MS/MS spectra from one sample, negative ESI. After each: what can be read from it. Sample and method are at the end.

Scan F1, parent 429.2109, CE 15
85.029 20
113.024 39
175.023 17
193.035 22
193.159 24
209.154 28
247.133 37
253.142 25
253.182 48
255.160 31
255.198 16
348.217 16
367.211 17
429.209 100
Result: Neutral losses: C6H8O6 to 253.182. No confident formula. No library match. Observed at 403 s.

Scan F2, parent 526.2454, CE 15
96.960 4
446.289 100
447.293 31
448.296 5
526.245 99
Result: Best ion formula, uncertain: C26H40NO8S-. Estimated probability 0.54. Observed at 404 s.
Fragment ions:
- 96.960: HO4S-
- 446.289: C26H40NO5- (SO3 lost)
- 526.245: C26H40NO8S- precursor

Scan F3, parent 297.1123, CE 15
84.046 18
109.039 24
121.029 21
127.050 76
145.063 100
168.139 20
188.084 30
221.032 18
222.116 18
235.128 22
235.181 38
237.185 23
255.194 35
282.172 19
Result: Best ion formula, uncertain: C18H17O4-. Much of the strong signal is not assigned to this ion. Observed at 411 s.

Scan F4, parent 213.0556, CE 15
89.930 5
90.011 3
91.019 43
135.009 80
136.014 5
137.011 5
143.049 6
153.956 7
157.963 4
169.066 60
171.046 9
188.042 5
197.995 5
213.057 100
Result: [M-H]- of C13H10O3; best candidate, uncertain: 2,4-Dihydroxybenzophenone, O=C(c1ccccc1)c1ccc(O)cc1O. Class: Benzene and substituted derivatives. Estimated probability 0.70. Observed at 441 s.
Fragment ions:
- 169.066: C12H9O- (CO2 lost)
- 171.046: C11H7O2- (C2H2O lost)
- 213.057: C13H9O3- precursor
Possible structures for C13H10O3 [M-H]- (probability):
- 0.70 2,4-Dihydroxybenzophenone, O=C(c1ccccc1)c1ccc(O)cc1O
- 0.30 something else

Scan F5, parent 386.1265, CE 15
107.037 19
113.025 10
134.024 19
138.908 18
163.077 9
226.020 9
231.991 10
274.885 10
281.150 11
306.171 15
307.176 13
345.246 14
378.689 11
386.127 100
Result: Neutral losses: SO3 to 306.171. No confident formula. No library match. Observed at 445 s.

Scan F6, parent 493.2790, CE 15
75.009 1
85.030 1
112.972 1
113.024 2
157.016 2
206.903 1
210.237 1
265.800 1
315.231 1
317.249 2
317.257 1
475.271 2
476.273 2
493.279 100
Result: Neutral losses: H2O to 475.271, C6H8O6 to 317.249. No confident formula. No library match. Observed at 469 s.

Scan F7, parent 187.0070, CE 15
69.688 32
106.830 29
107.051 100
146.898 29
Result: Likely formula C7H8O4S ([M-H]-, ion C7H7O4S-). Estimated probability 0.97. The spectrum may be mixed. Observed at 552 s.
Fragment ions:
- 107.051: C7H7O- (SO3 lost)
Possible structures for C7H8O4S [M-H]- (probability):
- 0.04 p-Cresol sulfate, Cc1ccc(OS(=O)(=O)O)cc1
- 0.04 o-cresol sulfate, Cc1ccccc1OS(=O)(=O)O
- 0.04 (2,5-dihydroxyphenyl)methanesulfinic acid, O=S(O)Cc1cc(O)ccc1O
- 0.88 something else

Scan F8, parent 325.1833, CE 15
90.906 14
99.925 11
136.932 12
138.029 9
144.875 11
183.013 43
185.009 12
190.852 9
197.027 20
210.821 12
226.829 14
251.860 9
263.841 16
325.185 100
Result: The ion is C18H29O3S-. This scan alone may not settle the call. Observed at 813 s.

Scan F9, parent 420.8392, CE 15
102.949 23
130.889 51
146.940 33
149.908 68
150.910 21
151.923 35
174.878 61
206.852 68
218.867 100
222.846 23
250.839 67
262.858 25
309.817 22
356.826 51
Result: Neutral losses: CH2O2 + H2O to 356.826. No confident formula. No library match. Observed at 831 s.

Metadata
Instrument: Waters SYNAPT G2-S
